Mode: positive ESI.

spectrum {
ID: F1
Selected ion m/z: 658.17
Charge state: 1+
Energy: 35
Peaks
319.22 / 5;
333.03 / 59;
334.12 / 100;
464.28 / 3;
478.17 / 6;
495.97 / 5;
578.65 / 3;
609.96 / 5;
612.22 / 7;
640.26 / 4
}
Tentative composition C28H33O18+. The selected precursor is its M+1 isotope peak. Estimated probability 0.77. It comes off at 20.9 min.

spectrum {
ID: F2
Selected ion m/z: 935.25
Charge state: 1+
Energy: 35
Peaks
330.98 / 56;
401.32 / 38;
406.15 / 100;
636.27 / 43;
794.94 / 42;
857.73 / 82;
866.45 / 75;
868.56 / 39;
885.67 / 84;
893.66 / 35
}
Tentative composition C42H47O24+. A better scan would help confirm this. It comes off at 21.5 min.

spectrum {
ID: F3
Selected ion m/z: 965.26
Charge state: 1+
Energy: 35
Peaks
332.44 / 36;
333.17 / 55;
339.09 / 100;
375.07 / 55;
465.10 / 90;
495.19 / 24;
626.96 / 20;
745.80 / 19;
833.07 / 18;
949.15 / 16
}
Tentative composition C43H49O25+. A better scan would help confirm this. Estimated probability 0.72. It comes off at 21.9 min.
Ranked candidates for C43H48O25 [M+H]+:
  COc1cc(C=CC(=O)OC2C(OCC3OC(Oc4c(-c5ccc(O)c(O)c5)oc5cc(O)c(OC)c(O)c5c4=O)C(OC4OCC(O)(CO)C4O)C(O)C3O)OC(CO)C(O)C2O)ccc1O 12%
  none of these 88%

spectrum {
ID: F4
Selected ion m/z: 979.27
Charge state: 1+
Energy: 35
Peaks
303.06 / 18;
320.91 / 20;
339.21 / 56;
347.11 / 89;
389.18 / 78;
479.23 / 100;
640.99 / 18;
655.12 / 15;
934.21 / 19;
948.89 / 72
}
Tentative composition C44H51O25+. This spectrum alone may not be enough to confirm it. Estimated probability 0.76. It comes off at 22.4 min.

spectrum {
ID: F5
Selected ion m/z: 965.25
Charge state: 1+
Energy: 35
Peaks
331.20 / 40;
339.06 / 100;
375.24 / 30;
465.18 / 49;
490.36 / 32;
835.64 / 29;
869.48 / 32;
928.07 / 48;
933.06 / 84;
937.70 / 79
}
Tentative composition C43H49O25+. A better scan would help confirm this. It comes off at 21.9 min.

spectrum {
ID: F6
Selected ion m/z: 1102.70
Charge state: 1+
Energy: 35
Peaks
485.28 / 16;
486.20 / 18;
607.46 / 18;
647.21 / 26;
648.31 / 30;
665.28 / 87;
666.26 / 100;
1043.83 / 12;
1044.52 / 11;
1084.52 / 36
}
Tentative composition C56H100N3O18+. This spectrum alone may not be enough to confirm it. Estimated probability 0.55. It comes off at 18.2 min.

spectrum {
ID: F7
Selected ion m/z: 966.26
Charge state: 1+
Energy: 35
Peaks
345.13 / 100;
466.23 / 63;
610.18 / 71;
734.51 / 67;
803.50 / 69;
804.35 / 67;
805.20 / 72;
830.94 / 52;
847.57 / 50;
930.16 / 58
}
Tentative composition C43H49O25+. The selected precursor is its M+1 isotope peak. It comes off at 22.1 min.

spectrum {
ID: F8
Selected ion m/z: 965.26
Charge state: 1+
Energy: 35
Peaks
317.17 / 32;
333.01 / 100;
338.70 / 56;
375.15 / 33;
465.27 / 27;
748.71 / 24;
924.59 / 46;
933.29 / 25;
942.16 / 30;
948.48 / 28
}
Tentative composition C43H49O25+. A better scan would help confirm this. It comes off at 22.1 min.

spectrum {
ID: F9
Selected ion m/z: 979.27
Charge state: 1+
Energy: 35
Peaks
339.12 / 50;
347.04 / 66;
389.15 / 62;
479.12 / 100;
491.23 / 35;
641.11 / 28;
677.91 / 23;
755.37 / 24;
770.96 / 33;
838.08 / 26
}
Tentative composition C44H51O25+. A better scan would help confirm this. Estimated probability 0.76. It comes off at 22.4 min.

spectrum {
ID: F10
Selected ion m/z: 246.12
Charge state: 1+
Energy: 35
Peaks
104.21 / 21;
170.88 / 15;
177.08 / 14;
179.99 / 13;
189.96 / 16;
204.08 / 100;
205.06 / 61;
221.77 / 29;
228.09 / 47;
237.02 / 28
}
Tentative composition C13H16N3O2+. This spectrum alone may not be enough to confirm it. It comes off at 17.6 min.

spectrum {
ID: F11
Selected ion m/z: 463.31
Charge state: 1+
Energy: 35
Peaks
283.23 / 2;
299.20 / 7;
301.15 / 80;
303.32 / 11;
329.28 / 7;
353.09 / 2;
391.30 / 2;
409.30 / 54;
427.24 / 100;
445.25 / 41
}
Tentative composition C27H43O6+. This spectrum alone may not be enough to confirm it. It comes off at 22.4 min.

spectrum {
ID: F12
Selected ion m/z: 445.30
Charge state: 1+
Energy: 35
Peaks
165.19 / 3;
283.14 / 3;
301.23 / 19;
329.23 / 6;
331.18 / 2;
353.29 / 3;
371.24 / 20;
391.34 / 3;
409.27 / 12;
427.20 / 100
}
Tentative composition C27H41O5+. This spectrum alone may not be enough to confirm it. It comes off at 22.3 min.

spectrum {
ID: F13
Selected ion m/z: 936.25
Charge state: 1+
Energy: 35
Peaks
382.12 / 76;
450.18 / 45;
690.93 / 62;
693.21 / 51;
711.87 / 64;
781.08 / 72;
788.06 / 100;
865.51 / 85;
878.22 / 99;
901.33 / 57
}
Tentative composition C42H47O24+. The selected precursor is its M+1 isotope peak. It comes off at 21.4 min.

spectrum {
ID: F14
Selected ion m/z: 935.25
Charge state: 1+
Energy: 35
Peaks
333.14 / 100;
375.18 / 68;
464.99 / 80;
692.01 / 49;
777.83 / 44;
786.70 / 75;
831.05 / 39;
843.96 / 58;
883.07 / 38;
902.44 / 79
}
Tentative composition C42H47O24+. A better scan would help confirm this. It comes off at 21.5 min.

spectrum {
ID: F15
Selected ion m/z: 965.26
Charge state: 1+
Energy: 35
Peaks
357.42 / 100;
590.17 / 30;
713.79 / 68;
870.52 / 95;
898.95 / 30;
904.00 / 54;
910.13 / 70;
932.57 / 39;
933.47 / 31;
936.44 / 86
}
Tentative composition C43H49O25+. A better scan would help confirm this. It comes off at 22.0 min.

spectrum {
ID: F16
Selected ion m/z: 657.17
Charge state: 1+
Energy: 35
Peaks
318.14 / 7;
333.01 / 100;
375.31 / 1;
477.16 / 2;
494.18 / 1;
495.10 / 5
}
Tentative composition C28H33O18+. A better scan would help confirm this. It comes off at 20.9 min.

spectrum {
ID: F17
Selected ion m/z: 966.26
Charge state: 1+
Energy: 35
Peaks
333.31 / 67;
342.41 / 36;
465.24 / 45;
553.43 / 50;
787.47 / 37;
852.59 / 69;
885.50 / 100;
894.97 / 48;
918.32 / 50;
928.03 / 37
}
Tentative composition C43H49O25+. The selected precursor is its M+1 isotope peak. It comes off at 21.9 min.

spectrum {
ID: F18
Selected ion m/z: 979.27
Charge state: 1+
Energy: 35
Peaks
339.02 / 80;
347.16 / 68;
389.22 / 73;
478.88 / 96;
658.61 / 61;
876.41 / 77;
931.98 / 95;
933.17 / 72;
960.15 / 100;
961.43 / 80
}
Tentative composition C44H51O25+. A better scan would help confirm this. It comes off at 22.5 min.

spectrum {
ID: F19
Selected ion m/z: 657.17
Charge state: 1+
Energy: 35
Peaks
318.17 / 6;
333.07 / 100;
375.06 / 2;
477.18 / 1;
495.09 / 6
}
Tentative composition C28H33O18+. A better scan would help confirm this. Estimated probability 0.77. It comes off at 20.9 min.

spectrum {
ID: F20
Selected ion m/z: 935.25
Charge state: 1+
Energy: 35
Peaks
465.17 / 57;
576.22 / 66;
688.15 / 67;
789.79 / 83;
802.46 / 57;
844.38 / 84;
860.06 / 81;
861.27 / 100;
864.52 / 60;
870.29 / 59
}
Tentative composition C42H47O24+. A better scan would help confirm this. It comes off at 21.5 min.

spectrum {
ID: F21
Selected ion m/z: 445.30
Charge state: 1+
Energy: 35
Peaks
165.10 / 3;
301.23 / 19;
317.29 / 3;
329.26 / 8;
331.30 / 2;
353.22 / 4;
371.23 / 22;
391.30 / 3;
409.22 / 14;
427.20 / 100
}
Tentative composition C27H41O5+. This spectrum alone may not be enough to confirm it. It comes off at 22.4 min.

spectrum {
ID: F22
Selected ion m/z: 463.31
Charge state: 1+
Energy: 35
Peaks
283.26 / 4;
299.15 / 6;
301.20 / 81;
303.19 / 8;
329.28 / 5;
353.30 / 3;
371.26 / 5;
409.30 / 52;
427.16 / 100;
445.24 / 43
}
Tentative composition C27H43O6+. This spectrum alone may not be enough to confirm it. It comes off at 22.4 min.

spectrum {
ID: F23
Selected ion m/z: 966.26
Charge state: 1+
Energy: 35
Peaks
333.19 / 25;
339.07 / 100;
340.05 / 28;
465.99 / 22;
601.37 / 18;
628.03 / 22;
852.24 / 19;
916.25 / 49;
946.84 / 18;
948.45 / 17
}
Tentative composition C43H49O25+. The selected precursor is its M+1 isotope peak. Estimated probability 0.72. It comes off at 21.9 min.

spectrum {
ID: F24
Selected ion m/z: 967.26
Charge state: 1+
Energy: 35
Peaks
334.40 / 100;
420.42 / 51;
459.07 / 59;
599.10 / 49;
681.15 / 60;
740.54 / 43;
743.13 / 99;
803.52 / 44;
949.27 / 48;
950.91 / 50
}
Tentative composition C43H49O25+. The selected precursor is its M+2 isotope peak. It comes off at 21.9 min.

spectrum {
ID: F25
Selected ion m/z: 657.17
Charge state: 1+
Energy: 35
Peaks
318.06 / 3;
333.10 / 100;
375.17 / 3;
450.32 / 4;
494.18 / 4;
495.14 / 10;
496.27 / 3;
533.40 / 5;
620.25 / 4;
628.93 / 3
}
Tentative composition C28H33O18+. A better scan would help confirm this. Estimated probability 0.77. It comes off at 21.0 min.

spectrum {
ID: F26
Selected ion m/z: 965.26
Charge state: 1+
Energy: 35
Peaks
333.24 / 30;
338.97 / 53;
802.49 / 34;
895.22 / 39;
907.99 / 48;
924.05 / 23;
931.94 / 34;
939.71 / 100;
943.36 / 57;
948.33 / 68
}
Tentative composition C43H49O25+. A better scan would help confirm this. It comes off at 22.1 min.

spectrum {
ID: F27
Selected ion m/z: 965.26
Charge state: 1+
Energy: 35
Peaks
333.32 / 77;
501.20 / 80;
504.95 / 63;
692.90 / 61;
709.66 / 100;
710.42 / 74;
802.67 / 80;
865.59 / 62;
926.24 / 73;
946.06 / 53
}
Tentative composition C43H49O25+. A better scan would help confirm this. It comes off at 21.9 min.

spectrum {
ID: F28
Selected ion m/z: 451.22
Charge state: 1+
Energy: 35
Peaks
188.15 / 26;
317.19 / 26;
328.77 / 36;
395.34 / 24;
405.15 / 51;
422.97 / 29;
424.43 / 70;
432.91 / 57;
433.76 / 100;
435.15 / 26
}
Tentative composition C20H35O11+. This spectrum alone may not be enough to confirm it. It comes off at 21.7 min.

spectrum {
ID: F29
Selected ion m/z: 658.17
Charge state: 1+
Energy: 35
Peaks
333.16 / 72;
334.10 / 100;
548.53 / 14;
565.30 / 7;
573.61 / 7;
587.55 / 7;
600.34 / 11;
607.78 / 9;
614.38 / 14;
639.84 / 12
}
Tentative composition C28H33O18+. The selected precursor is its M+1 isotope peak. Estimated probability 0.77. It comes off at 20.9 min.

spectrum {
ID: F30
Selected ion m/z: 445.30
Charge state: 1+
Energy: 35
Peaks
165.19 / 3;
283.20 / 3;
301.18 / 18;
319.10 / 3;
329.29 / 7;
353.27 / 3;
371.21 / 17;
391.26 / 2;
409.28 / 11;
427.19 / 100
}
Tentative composition C27H41O5+. This spectrum alone may not be enough to confirm it. It comes off at 22.5 min.

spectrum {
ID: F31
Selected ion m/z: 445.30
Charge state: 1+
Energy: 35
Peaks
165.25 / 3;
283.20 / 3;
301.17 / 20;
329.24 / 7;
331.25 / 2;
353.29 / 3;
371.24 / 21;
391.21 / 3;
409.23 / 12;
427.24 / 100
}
Tentative composition C27H41O5+. This spectrum alone may not be enough to confirm it. It comes off at 22.4 min.

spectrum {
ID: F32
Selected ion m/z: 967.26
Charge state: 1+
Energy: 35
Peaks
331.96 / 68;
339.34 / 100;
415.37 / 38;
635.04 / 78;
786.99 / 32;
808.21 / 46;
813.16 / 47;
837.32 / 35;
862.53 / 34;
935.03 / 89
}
Tentative composition C43H49O25+. The selected precursor is its M+2 isotope peak. It comes off at 22.0 min.

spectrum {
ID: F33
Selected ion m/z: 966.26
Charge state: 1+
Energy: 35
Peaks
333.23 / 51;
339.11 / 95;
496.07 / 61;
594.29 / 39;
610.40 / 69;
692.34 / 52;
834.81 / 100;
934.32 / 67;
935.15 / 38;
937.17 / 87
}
Tentative composition C43H49O25+. The selected precursor is its M+1 isotope peak. It comes off at 22.0 min.

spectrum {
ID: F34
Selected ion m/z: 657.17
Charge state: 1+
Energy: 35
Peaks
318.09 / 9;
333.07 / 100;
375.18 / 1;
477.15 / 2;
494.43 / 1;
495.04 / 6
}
Tentative composition C28H33O18+. A better scan would help confirm this. Estimated probability 0.77. It comes off at 20.8 min.

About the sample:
Study organism: Spinacia oleracea
MS platform: LTQ-FT (Thermo Fisher Scientific)
Sample metadata: organism: Spinacia oleracea; cultivar: Kurohaminstarland; treatment: UV cut film; tissue: leaf
